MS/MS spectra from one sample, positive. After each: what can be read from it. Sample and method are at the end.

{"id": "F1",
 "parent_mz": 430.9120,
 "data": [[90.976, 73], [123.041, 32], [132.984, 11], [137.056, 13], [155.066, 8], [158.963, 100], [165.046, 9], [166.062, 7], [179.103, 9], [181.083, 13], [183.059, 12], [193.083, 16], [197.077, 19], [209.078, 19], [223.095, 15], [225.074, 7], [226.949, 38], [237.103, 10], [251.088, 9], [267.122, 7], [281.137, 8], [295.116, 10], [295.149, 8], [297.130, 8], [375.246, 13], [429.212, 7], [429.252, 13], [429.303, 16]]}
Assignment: Probably not a sample metabolite as such: salt cluster ion, C6H6O12Na7+. A better scan would help confirm this. RT = 11.1 min

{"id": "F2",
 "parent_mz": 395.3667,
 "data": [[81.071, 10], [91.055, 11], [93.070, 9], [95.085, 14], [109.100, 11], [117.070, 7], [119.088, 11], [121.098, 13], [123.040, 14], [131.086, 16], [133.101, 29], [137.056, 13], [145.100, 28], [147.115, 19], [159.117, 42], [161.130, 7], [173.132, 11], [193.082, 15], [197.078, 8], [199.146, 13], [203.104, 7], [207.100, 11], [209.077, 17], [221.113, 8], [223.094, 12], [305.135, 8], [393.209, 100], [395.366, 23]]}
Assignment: Best ion formula, uncertain: C29H47+. RT = 9.2 min

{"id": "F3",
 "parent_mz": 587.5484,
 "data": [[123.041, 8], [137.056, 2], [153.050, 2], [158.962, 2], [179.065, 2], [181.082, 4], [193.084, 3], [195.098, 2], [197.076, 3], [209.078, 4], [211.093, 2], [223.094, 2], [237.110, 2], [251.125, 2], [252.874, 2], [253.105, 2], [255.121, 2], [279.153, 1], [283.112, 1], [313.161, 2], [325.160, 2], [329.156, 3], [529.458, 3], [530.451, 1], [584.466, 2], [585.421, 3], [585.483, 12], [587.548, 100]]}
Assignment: Best ion formula, uncertain: C36H72N2NaO2+. This ion alone may not settle the call. RT = 9.8 min

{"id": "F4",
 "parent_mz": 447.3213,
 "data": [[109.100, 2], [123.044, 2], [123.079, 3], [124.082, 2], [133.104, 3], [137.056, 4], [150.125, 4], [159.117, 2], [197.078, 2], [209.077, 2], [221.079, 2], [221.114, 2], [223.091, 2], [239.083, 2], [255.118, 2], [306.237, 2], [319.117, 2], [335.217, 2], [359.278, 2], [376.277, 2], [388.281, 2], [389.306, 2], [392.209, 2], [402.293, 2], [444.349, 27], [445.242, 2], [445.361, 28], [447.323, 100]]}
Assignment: Fragments with one fitting formula: 123.044 C7H7O2+, 109.100 C8H13+. RT = 9.0 min

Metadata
Source: Mus musculus
Instrument: maXis
Preparation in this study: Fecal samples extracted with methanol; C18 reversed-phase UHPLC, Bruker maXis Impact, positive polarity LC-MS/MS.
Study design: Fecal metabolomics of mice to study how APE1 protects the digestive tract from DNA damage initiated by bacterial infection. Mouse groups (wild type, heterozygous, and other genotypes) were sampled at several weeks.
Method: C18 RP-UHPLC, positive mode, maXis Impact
Extract: methanol
Material: feces
Data set: SEED Mouse Fecal
Keywords: mouse, fecal, SEED
Repository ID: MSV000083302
